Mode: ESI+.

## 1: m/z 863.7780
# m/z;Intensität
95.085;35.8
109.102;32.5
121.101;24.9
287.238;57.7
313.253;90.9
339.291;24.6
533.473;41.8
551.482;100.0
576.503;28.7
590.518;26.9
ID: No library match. No formula scored well. Fragments with one fitting formula: 121.101 C9H13+, 109.102 C8H13+, 95.085 C7H11+. Observed at 4225 s.

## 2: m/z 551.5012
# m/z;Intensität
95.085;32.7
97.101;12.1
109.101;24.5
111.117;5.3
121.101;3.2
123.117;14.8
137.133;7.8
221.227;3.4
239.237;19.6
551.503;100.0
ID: Ion formula probably C35H67O4+. A better scan would help confirm this. Observed at 4226 s.
Peak assignments: 551.503 precursor; 239.237 C16H31O+; 221.227 C16H29+; 137.133 C10H17+; 123.117 C9H15+; 121.101 C9H13+; 111.117 C8H15+; 109.101 C8H13+; 97.101 C7H13+; 95.085 C7H11+

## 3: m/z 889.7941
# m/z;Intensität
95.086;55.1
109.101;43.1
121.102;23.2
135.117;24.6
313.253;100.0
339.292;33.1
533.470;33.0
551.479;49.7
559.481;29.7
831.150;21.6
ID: Ion formula probably C55H105N2O6+. This ion alone may not settle the call. Observed at 4227 s.
Peak assignments: 551.479 C33H63N2O4+; 533.470 C33H61N2O3+; 339.292 C24H37N+•; 313.253 C22H33O+; 135.117 C10H15+; 121.102 C9H13+; 109.101 C8H13+; 95.086 C7H11+

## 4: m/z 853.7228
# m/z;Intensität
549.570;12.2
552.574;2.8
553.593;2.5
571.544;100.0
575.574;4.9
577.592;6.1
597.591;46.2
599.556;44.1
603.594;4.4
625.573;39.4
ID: The ion is C53H98NaO6+. A better scan would help confirm this. Observed at 4228 s.

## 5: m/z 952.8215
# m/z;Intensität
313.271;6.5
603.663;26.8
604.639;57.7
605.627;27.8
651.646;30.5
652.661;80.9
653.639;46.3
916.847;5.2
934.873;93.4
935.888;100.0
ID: Ion formula probably C61H108NO6+. The selected precursor is its M+2 isotope peak. Observed at 4234 s.

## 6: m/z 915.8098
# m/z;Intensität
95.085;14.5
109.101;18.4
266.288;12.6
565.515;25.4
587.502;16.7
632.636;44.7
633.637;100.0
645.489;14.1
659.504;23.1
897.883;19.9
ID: Ion formula probably C57H107N2O6+. This ion alone may not settle the call. Observed at 4238 s.
Peak assignments: 633.637 C46H81+; 632.636 C42H82NO2+; 109.101 C8H13+; 95.085 C7H11+

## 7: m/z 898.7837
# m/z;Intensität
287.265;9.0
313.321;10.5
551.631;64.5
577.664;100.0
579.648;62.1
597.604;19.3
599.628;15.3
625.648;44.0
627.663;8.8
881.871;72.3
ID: Ion C57H104NO6+, likely [M+NH4]+ of C57H100O6; structure open. Observed at 4241 s.

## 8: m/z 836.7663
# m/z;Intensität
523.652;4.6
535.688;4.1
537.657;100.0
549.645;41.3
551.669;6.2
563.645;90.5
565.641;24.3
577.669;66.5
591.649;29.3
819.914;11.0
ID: The ion is C52H102NO6+. A better scan would help confirm this. Observed at 4242 s.

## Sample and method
Species: Homo sapiens
MS platform: LTQ Orbitrap Velos
Preparation in this study: MPLEx chloroform/methanol extraction; lipid (organic) phase dried and analysed by LC-MS/MS in positive mode on an LTQ Orbitrap Velos.
Material: Calu-3 2B4 cells
Time: 24 hours
Method: lipidomics, positive mode
Treatment: MERS-CoV delta35 mutant infection
Project: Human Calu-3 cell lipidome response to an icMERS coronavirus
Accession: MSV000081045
